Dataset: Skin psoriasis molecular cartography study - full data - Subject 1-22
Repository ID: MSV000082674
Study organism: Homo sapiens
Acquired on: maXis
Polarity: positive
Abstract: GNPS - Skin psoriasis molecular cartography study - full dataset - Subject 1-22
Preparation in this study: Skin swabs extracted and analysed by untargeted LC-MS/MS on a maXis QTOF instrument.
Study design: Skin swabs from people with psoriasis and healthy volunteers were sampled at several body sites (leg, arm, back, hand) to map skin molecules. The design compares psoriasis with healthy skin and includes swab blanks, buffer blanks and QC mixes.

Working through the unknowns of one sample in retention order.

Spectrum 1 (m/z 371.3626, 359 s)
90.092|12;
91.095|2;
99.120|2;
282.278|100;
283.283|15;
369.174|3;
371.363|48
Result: Fragments with one fitting formula: 90.092 C4H12NO+. Ranked ion formulas (unconfirmed): C22H47N2O2+, score 0.37. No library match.

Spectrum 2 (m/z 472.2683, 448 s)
91.054|100 <C7H7+>;
92.058|6;
99.079|3;
111.117|52 <C8H15+>;
112.121|3;
117.091|3;
127.112|11 <C8H15O+>;
129.129|4;
131.084|3;
149.024|4;
157.123|3;
167.035|3;
175.130|2;
179.111|3;
199.169|85 <C12H23O2+>;
200.173|11;
219.174|18 <C15H23O+>;
220.179|3;
239.070|10 <C15H11O3+>;
257.079|32 <C15H13O4+>;
258.083|2;
307.226|7 <C19H31O3+>;
347.188|2;
367.190|18 <C23H27O4+>;
368.196|6;
455.245|7 <C27H35O6+ (NH3 lost)>
Result: Tentatively CC(C)C(=O)OCC(C)(C)C(OC(=O)c1ccccc1C(=O)OCc1ccccc1)C(C)C or a related isomer (C27H34O6, [M+NH4]+). Class: Benzene and substituted derivatives. Confidence 0.51.
Structure candidates for C27H34O6 [M+NH4]+, most likely first: 31% CC(C)C(=O)OCC(C)(C)C(OC(=O)c1ccccc1C(=O)OCc1ccccc1)C(C)C; 6% CC(C)C(=O)OCC(C)(C)C(OC(=O)c1ccc(C(=O)OCc2ccccc2)cc1)C(C)C; 63% something else

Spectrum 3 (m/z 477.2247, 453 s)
87.079|1 <C5H11O+>;
89.060|7;
93.069|1 <C7H9+>;
111.117|4 <C8H15+>;
117.090|2 <C6H13O2+>;
125.135|1;
133.086|12;
145.122|3 <C8H17O2+>;
171.004|2;
175.128|1;
177.113|9;
189.159|1;
197.230|1;
221.143|1;
239.147|2 <C10H23O6+>;
241.250|2;
279.062|24 <C15H12NaO4+>;
280.066|6;
283.176|12;
285.277|5;
329.307|2;
363.179|1;
389.173|4;
390.174|2;
435.370|1;
475.300|2;
475.343|1;
477.225|100 <C27H34NaO6+ precursor>
Result: Best ion formula, uncertain: C27H34NaO6+. Confidence 0.58.
Structure candidates for C27H34O6 [M+Na]+, most likely first: 38% CC(C)C(=O)OCC(C)(C)C(OC(=O)c1ccccc1C(=O)OCc1ccccc1)C(C)C; 11% CC(COC(=O)C(C)C)CC(C)(C)COC(=O)c1ccccc1C(=O)OCc1ccccc1; 51% something else
